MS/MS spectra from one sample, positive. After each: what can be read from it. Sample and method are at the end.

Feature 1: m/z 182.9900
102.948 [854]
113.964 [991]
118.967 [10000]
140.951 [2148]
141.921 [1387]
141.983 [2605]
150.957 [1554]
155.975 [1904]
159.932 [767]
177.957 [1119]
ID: Likely inorganic or metal-containing ion. Eluted at 713 s.

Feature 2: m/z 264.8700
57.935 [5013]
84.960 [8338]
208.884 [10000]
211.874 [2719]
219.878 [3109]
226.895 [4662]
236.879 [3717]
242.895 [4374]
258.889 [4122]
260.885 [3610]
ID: Likely inorganic or metal-containing ion. Eluted at 712 s.

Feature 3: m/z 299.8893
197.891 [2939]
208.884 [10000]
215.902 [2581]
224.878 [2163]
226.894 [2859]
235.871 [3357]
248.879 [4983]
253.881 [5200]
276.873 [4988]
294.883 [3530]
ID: Likely inorganic or metal-containing ion. Eluted at 713 s.

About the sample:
Organism: Mus musculus
Mass spectrometer: Q Exactive
Method: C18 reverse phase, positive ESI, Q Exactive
Extract: methanol-water (1:1)
Material: vagina
Sex: female
Title: ABX 3D Mouse Plates 17-21
Keywords: Antibiotics, mouse models
